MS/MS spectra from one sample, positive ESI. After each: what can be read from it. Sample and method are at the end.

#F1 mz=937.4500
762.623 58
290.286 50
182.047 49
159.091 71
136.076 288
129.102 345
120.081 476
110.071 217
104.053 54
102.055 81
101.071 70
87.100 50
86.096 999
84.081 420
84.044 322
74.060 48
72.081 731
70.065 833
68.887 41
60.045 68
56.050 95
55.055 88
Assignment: Low-mass fragments fit 159.091 C10H11N2+, 136.076 C8H10NO+, 129.102 C6H13N2O+, 120.081 C8H10N+, 110.071 C5H8N3+, 102.055 C4H8NO2+, 101.071 C4H9N2O+, 86.096 C5H12N+, 84.081 C5H10N+, 84.044 C4H6NO+, 72.081 C4H10N+, 70.065 C4H8N+, 60.045 C2H6NO+, 56.050 C3H6N+, 55.055 C4H7+. Possible markers: 136.076 (tyrosine immonium), 120.081 (phenylalanine immonium), 110.071 (histidine immonium). Eluted at 348 s.

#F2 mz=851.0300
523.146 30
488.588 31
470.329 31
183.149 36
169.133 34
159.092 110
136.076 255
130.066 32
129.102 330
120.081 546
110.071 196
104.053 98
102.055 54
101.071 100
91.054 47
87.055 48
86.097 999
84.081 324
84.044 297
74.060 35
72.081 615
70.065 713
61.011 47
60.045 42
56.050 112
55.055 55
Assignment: Low-mass fragments fit 159.092 C10H11N2+, 136.076 C8H10NO+, 129.102 C6H13N2O+, 120.081 C8H10N+, 110.071 C5H8N3+, 102.055 C4H8NO2+, 101.071 C4H9N2O+, 86.097 C5H12N+, 84.081 C5H10N+, 84.044 C4H6NO+, 72.081 C4H10N+, 70.065 C4H8N+, 56.050 C3H6N+, 55.055 C4H7+. Possible markers: 136.076 (tyrosine immonium), 120.081 (phenylalanine immonium), 110.071 (histidine immonium). Eluted at 353 s.

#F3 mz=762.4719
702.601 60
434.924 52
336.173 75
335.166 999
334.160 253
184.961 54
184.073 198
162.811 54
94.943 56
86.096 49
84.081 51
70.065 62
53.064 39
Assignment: Low-mass fragments fit 84.081 C5H10N+, 70.065 C4H8N+. Eluted at 433 s.

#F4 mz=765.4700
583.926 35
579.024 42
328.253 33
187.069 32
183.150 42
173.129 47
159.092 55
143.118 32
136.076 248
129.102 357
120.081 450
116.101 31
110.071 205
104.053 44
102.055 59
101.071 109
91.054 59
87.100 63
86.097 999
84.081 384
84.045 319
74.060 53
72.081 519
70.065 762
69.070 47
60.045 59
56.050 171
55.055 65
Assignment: Low-mass fragments fit 159.092 C10H11N2+, 136.076 C8H10NO+, 129.102 C6H13N2O+, 120.081 C8H10N+, 110.071 C5H8N3+, 102.055 C4H8NO2+, 101.071 C4H9N2O+, 91.054 C7H7+, 86.097 C5H12N+, 84.081 C5H10N+, 84.045 C4H6NO+, 74.060 C3H8NO+, 72.081 C4H10N+, 70.065 C4H8N+, 60.045 C2H6NO+, 56.050 C3H6N+, 55.055 C4H7+. Possible markers: 136.076 (tyrosine immonium), 120.081 (phenylalanine immonium), 110.071 (histidine immonium). Eluted at 328 s.

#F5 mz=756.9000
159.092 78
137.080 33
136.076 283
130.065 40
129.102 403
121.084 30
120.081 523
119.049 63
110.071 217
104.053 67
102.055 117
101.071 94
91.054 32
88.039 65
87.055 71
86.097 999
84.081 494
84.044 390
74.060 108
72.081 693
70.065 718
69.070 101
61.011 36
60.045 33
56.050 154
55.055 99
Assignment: Low-mass fragments fit 159.092 C10H11N2+, 136.076 C8H10NO+, 129.102 C6H13N2O+, 120.081 C8H10N+, 110.071 C5H8N3+, 102.055 C4H8NO2+, 101.071 C4H9N2O+, 88.039 C3H6NO2+, 87.055 C3H7N2O+, 86.097 C5H12N+, 84.081 C5H10N+, 84.044 C4H6NO+, 74.060 C3H8NO+, 72.081 C4H10N+, 70.065 C4H8N+, 69.070 C5H9+, 56.050 C3H6N+, 55.055 C4H7+. Possible markers: 136.076 (tyrosine immonium), 120.081 (phenylalanine immonium), 110.071 (histidine immonium). Eluted at 296 s.

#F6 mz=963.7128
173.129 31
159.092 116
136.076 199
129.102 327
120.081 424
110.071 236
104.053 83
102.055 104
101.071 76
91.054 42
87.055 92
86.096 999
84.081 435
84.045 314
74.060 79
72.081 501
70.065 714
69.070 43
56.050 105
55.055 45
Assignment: Low-mass fragments fit 159.092 C10H11N2+, 136.076 C8H10NO+, 129.102 C6H13N2O+, 120.081 C8H10N+, 110.071 C5H8N3+, 102.055 C4H8NO2+, 101.071 C4H9N2O+, 87.055 C3H7N2O+, 86.096 C5H12N+, 84.081 C5H10N+, 84.045 C4H6NO+, 74.060 C3H8NO+, 72.081 C4H10N+, 70.065 C4H8N+, 56.050 C3H6N+. Possible markers: 136.076 (tyrosine immonium), 120.081 (phenylalanine immonium), 110.071 (histidine immonium). Eluted at 321 s.

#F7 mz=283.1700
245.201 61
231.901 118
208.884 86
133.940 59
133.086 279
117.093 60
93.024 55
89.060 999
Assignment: Low-mass fragments fit 133.086 C6H13O3+, 89.060 C4H9O2+. Possible markers: 133.086 (polyethylene glycol unit), 89.060 (polyethylene glycol unit). Eluted at 435 s.

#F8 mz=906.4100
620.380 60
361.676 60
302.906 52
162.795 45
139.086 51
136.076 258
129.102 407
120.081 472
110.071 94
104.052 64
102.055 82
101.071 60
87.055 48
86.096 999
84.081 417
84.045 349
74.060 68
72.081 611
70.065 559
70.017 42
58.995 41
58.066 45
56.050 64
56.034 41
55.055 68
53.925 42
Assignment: Low-mass fragments fit 136.076 C8H10NO+, 129.102 C6H13N2O+, 120.081 C8H10N+, 110.071 C5H8N3+, 102.055 C4H8NO2+, 101.071 C4H9N2O+, 86.096 C5H12N+, 84.081 C5H10N+, 84.045 C4H6NO+, 74.060 C3H8NO+, 72.081 C4H10N+, 70.065 C4H8N+, 56.050 C3H6N+, 55.055 C4H7+. Possible markers: 136.076 (tyrosine immonium), 120.081 (phenylalanine immonium), 86.096 (leucine or isoleucine immonium). Eluted at 358 s.

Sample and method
Organism: Mus musculus
Mass spectrometer: Q Exactive
Method: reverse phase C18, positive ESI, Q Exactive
Material: duodenum
Extract: methanol-water (1:1)
Title: ABX 3D Mouse Plates 1-16
